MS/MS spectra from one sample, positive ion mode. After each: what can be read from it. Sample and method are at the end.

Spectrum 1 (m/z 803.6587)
strong (>30%): 184.0732 [C5H15NO4P+]
medium (5-30%): 185.0763 803.6577 [precursor]
weak (<5%): 86.0948 89.0608 110.0393 125.0013 146.9817 166.0614 175.1322 186.0766 201.2430 265.1055 577.5110 601.5259 603.5323 605.5564 618.5084 660.6132 746.4761 789.6401 800.6183
Assignment: Ion formula probably C45H92N2O7P+. RT = 793 s

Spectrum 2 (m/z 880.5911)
strong (>30%): 603.5364 [C39H71O4+] 604.5395 605.5495 [C39H73O4+]
medium (5-30%): 126.0516 158.9620 171.1207 184.0731 [C5H15NO4P+] 219.0482 229.9935 [C7H4NO8+] 283.0128 283.2633 [C18H35O2+] 301.1240 [C21H17O2+] 531.2739 577.5156 600.5149 [C35H71NO4P+] 603.6019 617.5169 [C39H69O5+] 628.5937 642.6005 659.9597 688.6212 702.8089
Assignment: Ion formula probably C45H87NO13P+. Likely class: Glycerophospholipids. RT = 799 s

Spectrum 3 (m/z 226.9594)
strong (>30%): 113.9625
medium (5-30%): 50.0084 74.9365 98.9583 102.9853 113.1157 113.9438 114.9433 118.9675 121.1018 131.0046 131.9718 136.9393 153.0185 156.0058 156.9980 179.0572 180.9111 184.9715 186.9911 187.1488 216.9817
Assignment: Likely inorganic or metal-containing ion. RT = 835 s

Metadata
Source given for the study: Homo sapiens
Acquired on: maXis
Sample metadata: food sample: FF6; material: fermented food
Data set: CF Sputum vs. Food
